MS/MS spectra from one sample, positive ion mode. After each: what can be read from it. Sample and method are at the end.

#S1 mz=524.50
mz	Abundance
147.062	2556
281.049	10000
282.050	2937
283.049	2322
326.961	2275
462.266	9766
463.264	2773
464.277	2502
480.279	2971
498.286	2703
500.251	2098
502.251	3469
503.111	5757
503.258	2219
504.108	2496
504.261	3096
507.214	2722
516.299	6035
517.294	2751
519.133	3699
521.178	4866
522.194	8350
Likely siloxane background ion. This scan alone may not settle the call. (p = 0.93). Elutes at 11.7 min.

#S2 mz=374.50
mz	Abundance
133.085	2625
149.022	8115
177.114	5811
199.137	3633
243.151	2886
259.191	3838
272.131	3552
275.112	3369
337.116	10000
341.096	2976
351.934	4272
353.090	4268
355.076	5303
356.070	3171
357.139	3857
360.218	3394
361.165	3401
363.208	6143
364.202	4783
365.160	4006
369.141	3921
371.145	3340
Likely siloxane background ion. This scan alone may not settle the call. (p = 0.93). Elutes at 11.7 min.

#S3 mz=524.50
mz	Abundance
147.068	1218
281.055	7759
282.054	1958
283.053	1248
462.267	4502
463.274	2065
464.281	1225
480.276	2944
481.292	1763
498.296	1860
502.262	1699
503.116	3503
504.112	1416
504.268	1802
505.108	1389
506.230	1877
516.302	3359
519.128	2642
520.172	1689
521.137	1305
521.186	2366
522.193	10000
Likely siloxane background ion. This scan alone may not settle the call. (p = 0.93). Elutes at 11.7 min.

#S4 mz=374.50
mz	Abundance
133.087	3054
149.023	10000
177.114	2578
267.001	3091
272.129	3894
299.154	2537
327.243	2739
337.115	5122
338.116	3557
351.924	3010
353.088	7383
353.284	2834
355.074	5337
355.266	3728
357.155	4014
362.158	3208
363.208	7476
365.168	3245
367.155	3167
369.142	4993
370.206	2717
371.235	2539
Likely siloxane background ion. This scan alone may not settle the call. (p = 0.93). Elutes at 11.7 min.

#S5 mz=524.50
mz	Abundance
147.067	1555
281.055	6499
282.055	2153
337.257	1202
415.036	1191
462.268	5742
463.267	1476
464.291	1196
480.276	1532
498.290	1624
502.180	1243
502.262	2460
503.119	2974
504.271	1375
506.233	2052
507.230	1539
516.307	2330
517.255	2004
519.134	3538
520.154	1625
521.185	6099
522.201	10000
Likely siloxane background ion. This scan alone may not settle the call. (p = 0.93). Elutes at 11.7 min.

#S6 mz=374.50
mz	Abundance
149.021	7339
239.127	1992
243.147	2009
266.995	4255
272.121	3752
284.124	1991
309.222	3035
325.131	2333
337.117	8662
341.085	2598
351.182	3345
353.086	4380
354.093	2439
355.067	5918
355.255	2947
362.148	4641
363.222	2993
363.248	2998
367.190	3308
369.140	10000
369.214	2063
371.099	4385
Likely siloxane background ion. This scan alone may not settle the call. (p = 0.93). Elutes at 11.7 min.

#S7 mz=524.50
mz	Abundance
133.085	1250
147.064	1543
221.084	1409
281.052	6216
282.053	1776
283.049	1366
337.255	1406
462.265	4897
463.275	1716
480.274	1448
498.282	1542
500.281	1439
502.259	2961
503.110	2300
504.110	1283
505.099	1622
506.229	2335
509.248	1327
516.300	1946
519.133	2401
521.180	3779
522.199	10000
Likely siloxane background ion. This scan alone may not settle the call. (p = 0.93). Elutes at 11.7 min.

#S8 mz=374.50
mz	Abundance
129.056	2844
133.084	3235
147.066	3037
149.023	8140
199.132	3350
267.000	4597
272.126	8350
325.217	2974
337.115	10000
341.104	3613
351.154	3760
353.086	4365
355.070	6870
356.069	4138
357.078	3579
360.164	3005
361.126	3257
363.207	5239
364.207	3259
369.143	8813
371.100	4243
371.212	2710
Likely siloxane background ion. This scan alone may not settle the call. (p = 0.93). Elutes at 11.7 min.

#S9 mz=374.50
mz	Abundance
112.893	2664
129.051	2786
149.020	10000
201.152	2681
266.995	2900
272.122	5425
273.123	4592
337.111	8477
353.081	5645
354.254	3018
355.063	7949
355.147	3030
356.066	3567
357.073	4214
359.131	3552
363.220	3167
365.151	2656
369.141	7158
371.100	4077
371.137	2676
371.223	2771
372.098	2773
Likely siloxane background ion. This scan alone may not settle the call. (p = 0.93). Elutes at 11.8 min.

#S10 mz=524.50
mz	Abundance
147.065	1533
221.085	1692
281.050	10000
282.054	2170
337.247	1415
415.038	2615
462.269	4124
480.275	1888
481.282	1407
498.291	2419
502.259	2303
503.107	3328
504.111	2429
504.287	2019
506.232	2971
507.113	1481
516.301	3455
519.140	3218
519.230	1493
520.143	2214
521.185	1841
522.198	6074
Likely siloxane background ion. This scan alone may not settle the call. (p = 0.93). Elutes at 11.8 min.

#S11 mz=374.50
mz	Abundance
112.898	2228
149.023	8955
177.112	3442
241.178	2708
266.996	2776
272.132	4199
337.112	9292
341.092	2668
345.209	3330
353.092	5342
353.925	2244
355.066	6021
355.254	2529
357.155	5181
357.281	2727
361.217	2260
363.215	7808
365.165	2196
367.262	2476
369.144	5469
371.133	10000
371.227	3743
Likely siloxane background ion. This scan alone may not settle the call. (p = 0.93). Elutes at 11.8 min.

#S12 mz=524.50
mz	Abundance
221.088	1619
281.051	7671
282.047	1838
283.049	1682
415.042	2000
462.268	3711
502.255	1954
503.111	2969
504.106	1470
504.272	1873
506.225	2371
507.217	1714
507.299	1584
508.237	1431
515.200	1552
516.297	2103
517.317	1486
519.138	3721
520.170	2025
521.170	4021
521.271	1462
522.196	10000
Likely siloxane background ion. This scan alone may not settle the call. (p = 0.93). Elutes at 11.8 min.

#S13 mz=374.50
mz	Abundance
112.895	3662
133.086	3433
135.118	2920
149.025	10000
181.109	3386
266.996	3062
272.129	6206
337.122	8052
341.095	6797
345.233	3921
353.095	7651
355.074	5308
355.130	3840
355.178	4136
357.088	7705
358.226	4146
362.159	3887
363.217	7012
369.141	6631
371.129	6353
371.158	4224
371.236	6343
Likely siloxane background ion. This scan alone may not settle the call. (p = 0.93). Elutes at 11.8 min.

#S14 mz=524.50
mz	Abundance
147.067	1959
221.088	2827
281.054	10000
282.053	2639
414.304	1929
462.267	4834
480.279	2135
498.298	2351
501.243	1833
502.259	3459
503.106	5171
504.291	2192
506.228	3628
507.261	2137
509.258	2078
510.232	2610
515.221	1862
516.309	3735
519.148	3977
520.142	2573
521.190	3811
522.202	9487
Likely siloxane background ion. This scan alone may not settle the call. (p = 0.93). Elutes at 11.8 min.

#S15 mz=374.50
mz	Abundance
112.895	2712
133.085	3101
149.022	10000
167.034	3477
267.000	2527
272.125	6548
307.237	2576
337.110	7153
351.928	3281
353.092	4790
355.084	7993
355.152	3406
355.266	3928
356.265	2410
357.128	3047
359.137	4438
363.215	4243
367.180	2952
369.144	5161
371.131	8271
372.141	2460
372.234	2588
Likely siloxane background ion. This scan alone may not settle the call. (p = 0.93). Elutes at 11.8 min.

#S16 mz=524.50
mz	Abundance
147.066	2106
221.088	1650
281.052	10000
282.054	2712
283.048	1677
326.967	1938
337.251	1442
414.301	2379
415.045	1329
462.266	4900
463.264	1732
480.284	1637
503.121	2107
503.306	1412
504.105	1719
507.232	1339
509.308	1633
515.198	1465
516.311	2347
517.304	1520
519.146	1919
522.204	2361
Likely siloxane background ion. This scan alone may not settle the call. (p = 0.93). Elutes at 11.8 min.

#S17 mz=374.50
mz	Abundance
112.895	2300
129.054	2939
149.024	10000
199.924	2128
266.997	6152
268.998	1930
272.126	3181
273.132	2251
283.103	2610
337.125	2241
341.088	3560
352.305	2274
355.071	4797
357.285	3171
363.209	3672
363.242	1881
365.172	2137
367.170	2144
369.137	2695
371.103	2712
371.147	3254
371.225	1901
Likely siloxane background ion. This scan alone may not settle the call. (p = 0.93). Elutes at 11.8 min.

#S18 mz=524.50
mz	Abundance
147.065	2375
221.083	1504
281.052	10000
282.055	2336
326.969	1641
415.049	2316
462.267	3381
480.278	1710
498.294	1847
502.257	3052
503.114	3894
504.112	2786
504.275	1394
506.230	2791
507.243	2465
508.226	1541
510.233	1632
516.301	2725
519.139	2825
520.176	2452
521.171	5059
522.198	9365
Likely siloxane background ion. This scan alone may not settle the call. (p = 0.93). Elutes at 11.8 min.

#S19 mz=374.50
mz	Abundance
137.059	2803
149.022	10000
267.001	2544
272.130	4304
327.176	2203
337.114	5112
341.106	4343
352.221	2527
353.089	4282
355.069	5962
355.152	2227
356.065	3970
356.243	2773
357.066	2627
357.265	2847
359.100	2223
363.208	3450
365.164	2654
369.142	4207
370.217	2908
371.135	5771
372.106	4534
Likely siloxane background ion. This scan alone may not settle the call. (p = 0.93). Elutes at 11.8 min.

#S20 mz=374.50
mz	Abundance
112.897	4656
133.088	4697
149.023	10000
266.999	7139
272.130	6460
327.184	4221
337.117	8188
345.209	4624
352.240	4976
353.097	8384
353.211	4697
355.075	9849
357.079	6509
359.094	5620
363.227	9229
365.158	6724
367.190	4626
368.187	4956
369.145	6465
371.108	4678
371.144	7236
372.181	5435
Likely siloxane background ion. This scan alone may not settle the call. (p = 0.93). Elutes at 11.8 min.

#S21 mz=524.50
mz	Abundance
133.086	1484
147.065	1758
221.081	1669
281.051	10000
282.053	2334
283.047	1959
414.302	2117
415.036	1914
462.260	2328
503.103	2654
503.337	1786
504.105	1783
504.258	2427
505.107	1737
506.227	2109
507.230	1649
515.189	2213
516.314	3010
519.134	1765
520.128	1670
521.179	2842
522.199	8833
Likely siloxane background ion. This scan alone may not settle the call. (p = 0.93). Elutes at 11.8 min.

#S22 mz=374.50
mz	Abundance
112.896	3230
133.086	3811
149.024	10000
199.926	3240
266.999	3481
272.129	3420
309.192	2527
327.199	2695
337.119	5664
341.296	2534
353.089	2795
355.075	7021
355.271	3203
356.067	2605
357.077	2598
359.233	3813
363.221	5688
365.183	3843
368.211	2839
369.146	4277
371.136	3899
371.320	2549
Likely siloxane background ion. This scan alone may not settle the call. (p = 0.93). Elutes at 11.8 min.

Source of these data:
Source: Homo sapiens
Instrument: TripleTOF 5600+
Method: SWATH positive mode
Clinical group: NASH without carcinoma
Material: serum
Data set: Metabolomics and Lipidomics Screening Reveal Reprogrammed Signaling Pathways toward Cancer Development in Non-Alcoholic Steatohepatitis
